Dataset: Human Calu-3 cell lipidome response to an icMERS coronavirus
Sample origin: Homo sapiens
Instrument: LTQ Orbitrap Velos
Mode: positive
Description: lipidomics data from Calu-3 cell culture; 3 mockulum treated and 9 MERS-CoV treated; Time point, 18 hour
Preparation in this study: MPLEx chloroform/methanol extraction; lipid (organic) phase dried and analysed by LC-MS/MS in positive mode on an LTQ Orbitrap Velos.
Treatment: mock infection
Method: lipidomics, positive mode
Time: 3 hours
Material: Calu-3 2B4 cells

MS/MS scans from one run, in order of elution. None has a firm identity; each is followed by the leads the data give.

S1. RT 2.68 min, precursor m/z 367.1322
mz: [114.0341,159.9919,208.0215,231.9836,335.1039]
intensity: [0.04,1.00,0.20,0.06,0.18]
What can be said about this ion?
Ion formula C17H23N2O5S+; adduct and structure open. A better scan would help confirm this. Much of the strong signal is not assigned to this ion.

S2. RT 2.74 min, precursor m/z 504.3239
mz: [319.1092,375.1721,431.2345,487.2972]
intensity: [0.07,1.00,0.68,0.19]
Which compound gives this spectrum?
Tentative composition C29H47NO4P+. Estimated probability 0.59.
Structure candidates for C29H43O4P [M+NH4]+, most likely first: 0.47 CC(C)(C)c1cc2c(c(C(C)(C)C)c1)OP(=O)(O)Oc1c(cc(C(C)(C)C)cc1C(C)(C)C)C2 | 0.53 something else
Assigned peaks: 319.1092: C17H20O4P+ | 375.1721: C21H28O4P+ | 431.2345: C25H36O4P+ | 487.2972: C29H44O4P+

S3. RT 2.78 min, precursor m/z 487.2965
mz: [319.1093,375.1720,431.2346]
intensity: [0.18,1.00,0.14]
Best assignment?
Tentatively CC(C)(C)c1cc2c(c(C(C)(C)C)c1)OP(=O)(O)Oc1c(cc(C(C)(C)C)cc1C(C)(C)C)C2 (C29H43O4P, [M+H]+). Likely class: Organic phosphoric acids and derivatives. Estimated probability 0.54.
Structure candidates for C29H43O4P [M+H]+, most likely first: 0.54 CC(C)(C)c1cc2c(c(C(C)(C)C)c1)OP(=O)(O)Oc1c(cc(C(C)(C)C)cc1C(C)(C)C)C2 | 0.04 CC(C)(C)c1ccc2c(C(C)(C)C)c1Cc1c(C(C)(C)C)ccc(c1C(C)(C)C)OP(=O)(O)O2 | 0.04 COP1(=O)Oc2c(cc(C(C)(C)C)cc2C(C)(C)C)-c2cc(C(C)(C)C)cc(C(C)(C)C)c2O1 | 0.04 CC(C)(C)c1cc2c(c(C(C)(C)C)c1)Cc1c(cc(C(C)(C)C)cc1C(C)(C)C)OP(=O)(O)O2 | 0.34 something else
Assigned peaks: 319.1093: C17H20O4P+ | 375.1720: C21H28O4P+ | 431.2346: C25H36O4P+

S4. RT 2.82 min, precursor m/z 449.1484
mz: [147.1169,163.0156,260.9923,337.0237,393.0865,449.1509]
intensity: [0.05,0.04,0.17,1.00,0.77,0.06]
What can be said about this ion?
Tentatively CC(C)(C)c1ccc(OP2(=O)OCC3(COP(=O)(O)OC3)CO2)c(C(C)(C)C)c1 (C19H30O8P2, [M+H]+). Estimated probability 0.52.
Structure candidates for C19H30O8P2 [M+H]+, most likely first: 0.52 CC(C)(C)c1ccc(OP2(=O)OCC3(COP(=O)(O)OC3)CO2)c(C(C)(C)C)c1 | 0.48 something else
Assigned peaks: 147.1169: C11H15+ | 163.0156: C5H8O4P+ | 260.9923: C5H11O8P2+ | 337.0237: C11H15O8P2+ | 393.0865: C15H23O8P2+ | 449.1509: C19H31O8P2+ (precursor)

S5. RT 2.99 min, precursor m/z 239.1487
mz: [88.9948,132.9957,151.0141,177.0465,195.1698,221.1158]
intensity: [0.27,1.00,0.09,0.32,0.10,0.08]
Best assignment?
Ion formula C10H23O6+; adduct and structure open. A better scan would help confirm this. Much of the strong signal is not assigned to this ion.

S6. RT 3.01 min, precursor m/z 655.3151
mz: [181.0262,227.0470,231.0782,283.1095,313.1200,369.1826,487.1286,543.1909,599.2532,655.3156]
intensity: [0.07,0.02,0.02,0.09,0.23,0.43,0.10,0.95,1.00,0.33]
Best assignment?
Losses from the precursor: C4H8 to 599.2532. Candidate ion formulas, none certain: C33H53O9P2+ 0.29; C38H49NaO6P+ 0.08. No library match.

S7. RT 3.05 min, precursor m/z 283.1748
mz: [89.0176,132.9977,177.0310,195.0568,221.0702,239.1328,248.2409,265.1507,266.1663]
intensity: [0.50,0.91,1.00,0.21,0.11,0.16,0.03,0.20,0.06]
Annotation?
Ion formula C12H27O7+; adduct and structure open. A better scan would help confirm this. Much of the strong signal is not assigned to this ion.

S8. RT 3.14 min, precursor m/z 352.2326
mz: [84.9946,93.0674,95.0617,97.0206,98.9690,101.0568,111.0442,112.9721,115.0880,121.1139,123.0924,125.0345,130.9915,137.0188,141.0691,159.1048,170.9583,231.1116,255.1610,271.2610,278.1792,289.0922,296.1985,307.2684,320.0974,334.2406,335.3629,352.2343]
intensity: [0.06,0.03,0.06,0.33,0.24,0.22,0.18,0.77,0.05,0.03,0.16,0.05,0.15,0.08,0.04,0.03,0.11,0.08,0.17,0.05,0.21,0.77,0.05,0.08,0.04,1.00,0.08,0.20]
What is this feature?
Tentative composition C16H34NO7+. A better scan would help confirm this. Much of the strong signal is not assigned to this ion.

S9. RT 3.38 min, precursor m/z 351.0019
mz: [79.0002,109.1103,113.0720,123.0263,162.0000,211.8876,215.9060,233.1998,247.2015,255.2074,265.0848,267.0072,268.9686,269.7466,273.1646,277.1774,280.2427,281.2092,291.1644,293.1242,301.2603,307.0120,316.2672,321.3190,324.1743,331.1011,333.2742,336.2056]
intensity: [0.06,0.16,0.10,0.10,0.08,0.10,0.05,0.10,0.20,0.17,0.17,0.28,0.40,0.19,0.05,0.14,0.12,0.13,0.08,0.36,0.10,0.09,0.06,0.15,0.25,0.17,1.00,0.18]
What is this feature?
Likely salt cluster ion: C8H12O8Na5+. A better scan would help confirm this. Estimated probability 0.95.

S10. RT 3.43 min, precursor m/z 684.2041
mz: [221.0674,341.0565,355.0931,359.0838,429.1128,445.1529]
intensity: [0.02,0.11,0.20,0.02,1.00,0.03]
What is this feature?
Likely siloxane background ion. A better scan would help confirm this. Estimated probability 0.93.

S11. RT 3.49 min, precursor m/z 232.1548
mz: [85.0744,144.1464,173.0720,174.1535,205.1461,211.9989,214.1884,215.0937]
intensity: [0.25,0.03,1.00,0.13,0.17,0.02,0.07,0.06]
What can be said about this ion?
Tentative composition C11H22NO4+. A better scan would help confirm this. Much of the strong signal is not assigned to this ion.

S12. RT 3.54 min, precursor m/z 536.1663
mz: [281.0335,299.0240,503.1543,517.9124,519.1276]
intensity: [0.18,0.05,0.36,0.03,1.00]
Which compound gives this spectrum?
Likely siloxane background ion. A better scan would help confirm this. Estimated probability 0.93.

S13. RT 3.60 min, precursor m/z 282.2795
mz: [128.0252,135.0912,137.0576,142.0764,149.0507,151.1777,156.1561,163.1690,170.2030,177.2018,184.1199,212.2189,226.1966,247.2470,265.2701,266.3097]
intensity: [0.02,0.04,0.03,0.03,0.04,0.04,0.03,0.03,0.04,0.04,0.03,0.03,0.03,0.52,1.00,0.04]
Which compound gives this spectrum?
Ion formula C18H36NO+; adduct and structure open. A better scan would help confirm this. Much of the strong signal is not assigned to this ion.

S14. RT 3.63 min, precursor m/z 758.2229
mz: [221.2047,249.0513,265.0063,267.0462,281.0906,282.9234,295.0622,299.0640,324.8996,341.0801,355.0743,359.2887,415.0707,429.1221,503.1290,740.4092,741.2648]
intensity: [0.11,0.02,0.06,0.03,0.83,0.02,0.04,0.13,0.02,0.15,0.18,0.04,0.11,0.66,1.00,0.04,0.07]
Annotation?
Likely siloxane background ion. A better scan would help confirm this. Estimated probability 0.93.

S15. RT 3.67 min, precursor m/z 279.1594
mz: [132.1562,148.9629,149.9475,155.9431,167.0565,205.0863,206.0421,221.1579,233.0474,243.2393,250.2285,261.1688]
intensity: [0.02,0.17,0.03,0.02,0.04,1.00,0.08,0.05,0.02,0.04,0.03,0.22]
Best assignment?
Ion formula C16H23O4+; adduct and structure open. Likely class: Benzene and substituted derivatives. A better scan would help confirm this. Estimated probability 0.90.
Structure candidates for C16H22O4 [M+H]+, most likely first: 0.12 Dibutyl phthalate, CCCCOC(=O)c1ccccc1C(=O)OCCCC | 0.04 Octyl hydrogen phthalate, CCCCCCCCOC(=O)c1ccccc1C(=O)O | 0.04 Diisobutyl phthalate, CC(C)COC(=O)c1ccccc1C(=O)OCC(C)C | 0.80 something else
Assigned peaks: 205.0863: C12H13O3+

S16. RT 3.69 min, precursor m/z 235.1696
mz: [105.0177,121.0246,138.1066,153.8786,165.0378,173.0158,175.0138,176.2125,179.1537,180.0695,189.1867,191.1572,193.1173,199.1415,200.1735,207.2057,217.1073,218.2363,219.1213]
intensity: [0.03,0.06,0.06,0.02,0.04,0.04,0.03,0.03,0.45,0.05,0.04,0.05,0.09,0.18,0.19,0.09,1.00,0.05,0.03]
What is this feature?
Tentative composition C15H23O2+. A better scan would help confirm this. Much of the strong signal is not assigned to this ion.

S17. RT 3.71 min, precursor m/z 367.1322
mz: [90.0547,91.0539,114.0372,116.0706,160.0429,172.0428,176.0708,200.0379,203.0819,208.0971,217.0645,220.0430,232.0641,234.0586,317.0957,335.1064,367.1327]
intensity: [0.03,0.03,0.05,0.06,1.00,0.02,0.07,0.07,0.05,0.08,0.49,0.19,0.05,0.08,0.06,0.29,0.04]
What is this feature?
[M+H]+ of C17H22N2O5S, probably COC(=O)C(NC(=O)Cc1ccccc1)C1NC(C(=O)O)C(C)(C)S1. Likely class: Carboxylic acids and derivatives. Estimated probability 0.72.
Structure candidates for C17H22N2O5S [M+H]+, most likely first: 0.72 COC(=O)C(NC(=O)Cc1ccccc1)C1NC(C(=O)O)C(C)(C)S1 | 0.28 something else
Assigned peaks: 114.0372: C5H8NS+ | 116.0706: C5H10NO2+ | 160.0429: C6H10NO2S+ (piece *C1NC(C(=O)O)C(C)(C)S1) | 176.0708: C10H10NO2+ | 200.0379: C8H10NO3S+ | 203.0819: C11H11N2O2+ | 208.0971: C11H14NO3+ (piece *C(NC(=O)Cc1ccccc1)C(=O)OC) | 220.0430: C11H10NO2S+ | 232.0641: C9H14NO4S+ (piece *C(C(=O)OC)C1NC(C(=O)O)C(C)(C)S1) | 234.0586: C12H12NO2S+ | 317.0957: C16H17N2O3S+ | 335.1064: C16H19N2O4S+ | 367.1327: C17H23N2O5S+ (precursor)

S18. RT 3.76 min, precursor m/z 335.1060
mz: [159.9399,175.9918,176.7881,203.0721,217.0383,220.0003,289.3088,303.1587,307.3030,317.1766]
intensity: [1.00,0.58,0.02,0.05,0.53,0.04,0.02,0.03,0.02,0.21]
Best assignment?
Ion formula C16H19N2O4S+; adduct and structure open. A better scan would help confirm this.

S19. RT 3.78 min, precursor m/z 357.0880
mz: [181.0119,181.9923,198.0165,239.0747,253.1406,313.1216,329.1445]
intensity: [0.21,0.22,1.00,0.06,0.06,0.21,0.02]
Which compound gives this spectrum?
Tentative composition C16H18N2NaO4S+. Estimated probability 0.62.
Assigned peaks: 198.0165: C9H5NNaO3+
